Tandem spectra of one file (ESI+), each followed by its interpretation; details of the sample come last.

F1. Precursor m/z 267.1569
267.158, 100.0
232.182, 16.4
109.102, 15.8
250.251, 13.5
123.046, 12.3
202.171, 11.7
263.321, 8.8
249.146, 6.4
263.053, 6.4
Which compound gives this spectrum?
Ion formula probably C15H23O4+. A better scan would help confirm this. tR 475 s.

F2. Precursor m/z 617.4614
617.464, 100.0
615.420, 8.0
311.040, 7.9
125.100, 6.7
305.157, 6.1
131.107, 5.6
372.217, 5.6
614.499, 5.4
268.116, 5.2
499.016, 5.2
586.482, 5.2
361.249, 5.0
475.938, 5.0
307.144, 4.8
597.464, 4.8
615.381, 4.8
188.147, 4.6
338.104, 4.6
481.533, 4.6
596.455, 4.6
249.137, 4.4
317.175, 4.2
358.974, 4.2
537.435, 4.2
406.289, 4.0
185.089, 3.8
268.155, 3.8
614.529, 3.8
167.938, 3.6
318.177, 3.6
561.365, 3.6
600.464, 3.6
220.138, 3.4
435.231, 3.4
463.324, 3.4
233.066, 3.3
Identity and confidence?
Ion formula probably C32H66NaO9+. Another ion of the same compound would help confirm this. tR 476 s.

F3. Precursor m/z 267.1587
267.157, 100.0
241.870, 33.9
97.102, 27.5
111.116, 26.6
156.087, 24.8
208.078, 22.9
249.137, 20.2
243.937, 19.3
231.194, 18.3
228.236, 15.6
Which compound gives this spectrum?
Ion formula probably C15H23O4+. A better scan would help confirm this. tR 487 s.

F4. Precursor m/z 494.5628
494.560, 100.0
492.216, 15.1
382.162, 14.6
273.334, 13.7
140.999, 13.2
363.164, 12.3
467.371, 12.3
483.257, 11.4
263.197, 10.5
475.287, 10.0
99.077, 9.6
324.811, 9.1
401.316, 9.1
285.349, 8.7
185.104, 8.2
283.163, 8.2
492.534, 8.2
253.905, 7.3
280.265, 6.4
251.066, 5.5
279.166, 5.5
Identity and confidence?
Ion formula probably C34H72N+. A better scan would help confirm this. tR 493 s.

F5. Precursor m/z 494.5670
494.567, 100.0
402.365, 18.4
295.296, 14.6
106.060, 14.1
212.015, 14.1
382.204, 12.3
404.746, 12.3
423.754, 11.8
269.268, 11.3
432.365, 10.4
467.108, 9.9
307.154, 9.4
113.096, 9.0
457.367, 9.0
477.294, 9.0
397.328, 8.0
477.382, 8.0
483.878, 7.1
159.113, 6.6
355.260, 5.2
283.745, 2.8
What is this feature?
Ion formula probably C34H72N+. A better scan would help confirm this. tR 496 s.

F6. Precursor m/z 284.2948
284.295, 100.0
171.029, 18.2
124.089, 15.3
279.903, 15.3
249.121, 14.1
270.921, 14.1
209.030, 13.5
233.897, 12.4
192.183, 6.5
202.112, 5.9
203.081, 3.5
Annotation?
Ion formula probably C18H38NO+. tR 505 s.

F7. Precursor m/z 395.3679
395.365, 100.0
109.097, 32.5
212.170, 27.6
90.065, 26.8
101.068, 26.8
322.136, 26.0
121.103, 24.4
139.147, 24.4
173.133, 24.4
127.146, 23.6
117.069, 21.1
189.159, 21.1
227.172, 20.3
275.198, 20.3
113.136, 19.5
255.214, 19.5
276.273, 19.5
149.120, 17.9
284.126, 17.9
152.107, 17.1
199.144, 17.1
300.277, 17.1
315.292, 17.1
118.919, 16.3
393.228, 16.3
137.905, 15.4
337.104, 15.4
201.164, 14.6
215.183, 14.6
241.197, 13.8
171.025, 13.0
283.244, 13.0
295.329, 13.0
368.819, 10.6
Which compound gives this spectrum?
Ion formula probably C29H47+. A better scan would help confirm this. Much of the strong signal is not assigned to this ion. tR 507 s.

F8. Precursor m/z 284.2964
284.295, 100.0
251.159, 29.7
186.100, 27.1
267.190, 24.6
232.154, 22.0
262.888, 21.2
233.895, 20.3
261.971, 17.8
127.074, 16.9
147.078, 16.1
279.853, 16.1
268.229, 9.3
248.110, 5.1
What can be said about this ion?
The ion is C18H38NO+. A better scan would help confirm this. Much of the strong signal is not assigned to this ion. tR 508 s.

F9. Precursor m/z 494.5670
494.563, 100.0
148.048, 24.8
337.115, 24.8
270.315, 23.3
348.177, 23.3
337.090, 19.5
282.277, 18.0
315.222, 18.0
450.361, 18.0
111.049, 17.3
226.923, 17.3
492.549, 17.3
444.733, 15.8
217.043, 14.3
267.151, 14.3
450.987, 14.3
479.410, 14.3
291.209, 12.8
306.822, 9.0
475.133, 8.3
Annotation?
Ion formula probably C34H72N+. A better scan would help confirm this. Much of the strong signal is not assigned to this ion. tR 508 s.

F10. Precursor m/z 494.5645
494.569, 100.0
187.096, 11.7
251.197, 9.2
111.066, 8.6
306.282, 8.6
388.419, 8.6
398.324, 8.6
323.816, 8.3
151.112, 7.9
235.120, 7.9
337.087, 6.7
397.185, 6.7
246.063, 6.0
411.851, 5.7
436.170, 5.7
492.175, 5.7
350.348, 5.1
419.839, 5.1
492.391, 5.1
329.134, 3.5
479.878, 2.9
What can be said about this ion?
Ion formula probably C34H72N+. A better scan would help confirm this. tR 509 s.

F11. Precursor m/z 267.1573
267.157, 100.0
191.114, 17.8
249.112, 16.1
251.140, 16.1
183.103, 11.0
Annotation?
The ion is C15H23O4+. A better scan would help confirm this. tR 510 s.

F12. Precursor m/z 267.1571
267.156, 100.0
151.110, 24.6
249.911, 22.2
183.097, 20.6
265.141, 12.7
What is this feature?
The ion is C15H23O4+. A better scan would help confirm this. tR 512 s.

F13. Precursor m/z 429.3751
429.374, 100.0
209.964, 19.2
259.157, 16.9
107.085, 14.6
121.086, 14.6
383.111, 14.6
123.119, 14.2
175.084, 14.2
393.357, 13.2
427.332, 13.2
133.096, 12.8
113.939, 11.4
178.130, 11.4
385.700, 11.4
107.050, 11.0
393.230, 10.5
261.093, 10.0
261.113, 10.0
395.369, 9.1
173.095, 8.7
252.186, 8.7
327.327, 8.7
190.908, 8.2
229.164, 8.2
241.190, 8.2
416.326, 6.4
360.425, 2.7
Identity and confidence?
Ion formula probably C29H49O2+. A better scan would help confirm this. Much of the strong signal is not assigned to this ion. tR 514 s.

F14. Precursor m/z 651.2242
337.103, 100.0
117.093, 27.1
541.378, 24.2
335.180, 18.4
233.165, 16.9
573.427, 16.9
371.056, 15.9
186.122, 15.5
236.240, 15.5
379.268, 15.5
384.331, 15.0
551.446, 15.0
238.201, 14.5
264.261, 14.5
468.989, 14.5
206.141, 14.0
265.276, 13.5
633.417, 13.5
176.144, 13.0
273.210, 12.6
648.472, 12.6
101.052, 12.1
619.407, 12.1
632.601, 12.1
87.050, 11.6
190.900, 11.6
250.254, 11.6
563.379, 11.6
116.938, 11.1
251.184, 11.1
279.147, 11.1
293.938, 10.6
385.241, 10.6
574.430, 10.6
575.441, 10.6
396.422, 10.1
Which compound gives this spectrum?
No formula scored well. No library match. tR 516 s.

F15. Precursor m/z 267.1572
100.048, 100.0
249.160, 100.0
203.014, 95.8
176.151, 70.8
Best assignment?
The ion is C15H23O4+. A better scan would help confirm this. tR 518 s.

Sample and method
Organism or sample type: Homo sapiens
Mass spectrometer: maXis
Preparation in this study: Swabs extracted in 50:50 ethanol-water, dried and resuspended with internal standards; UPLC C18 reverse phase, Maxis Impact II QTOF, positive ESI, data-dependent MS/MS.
Time: Week 11
Clinical group: healthy
Material: skin swab, armpit
Method: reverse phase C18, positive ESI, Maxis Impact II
Title: Lululemon clothes study
